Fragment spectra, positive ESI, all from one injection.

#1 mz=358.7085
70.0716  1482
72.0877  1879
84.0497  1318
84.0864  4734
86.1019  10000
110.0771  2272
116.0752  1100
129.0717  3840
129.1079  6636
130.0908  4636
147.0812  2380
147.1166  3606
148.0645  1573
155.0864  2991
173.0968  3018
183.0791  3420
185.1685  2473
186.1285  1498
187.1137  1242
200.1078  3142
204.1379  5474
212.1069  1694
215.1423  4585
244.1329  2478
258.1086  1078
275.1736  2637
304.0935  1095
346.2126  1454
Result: No formula scored well. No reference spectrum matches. Observed at 2.5 min.

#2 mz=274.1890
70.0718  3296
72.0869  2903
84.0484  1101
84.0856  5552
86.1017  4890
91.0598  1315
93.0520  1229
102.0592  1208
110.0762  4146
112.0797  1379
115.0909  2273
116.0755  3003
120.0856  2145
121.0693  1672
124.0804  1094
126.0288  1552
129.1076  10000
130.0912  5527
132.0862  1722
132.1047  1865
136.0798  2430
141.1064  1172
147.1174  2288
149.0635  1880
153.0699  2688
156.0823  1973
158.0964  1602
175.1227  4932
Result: No formula scored well. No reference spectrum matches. Observed at 2.5 min.

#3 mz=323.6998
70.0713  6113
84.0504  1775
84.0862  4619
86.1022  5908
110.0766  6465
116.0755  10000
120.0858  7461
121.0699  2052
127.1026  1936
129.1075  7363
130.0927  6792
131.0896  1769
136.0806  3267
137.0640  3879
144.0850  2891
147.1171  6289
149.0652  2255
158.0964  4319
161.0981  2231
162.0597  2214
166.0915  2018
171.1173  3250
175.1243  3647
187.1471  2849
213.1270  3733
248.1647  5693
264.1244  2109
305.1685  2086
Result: No formula scored well. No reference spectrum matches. Observed at 2.7 min.

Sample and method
Organism or sample type: Mus musculus
MS platform: impact
Sample metadata: method: LC-MS C18 positive ESI, maXis Impact; treatment: uninfected control; latitude and longitude as deposited: 32.84 N, 117.26 W; infection phase: post; extract: 50% methanol; material: feces; time: day 24 post-infection; health: healthy
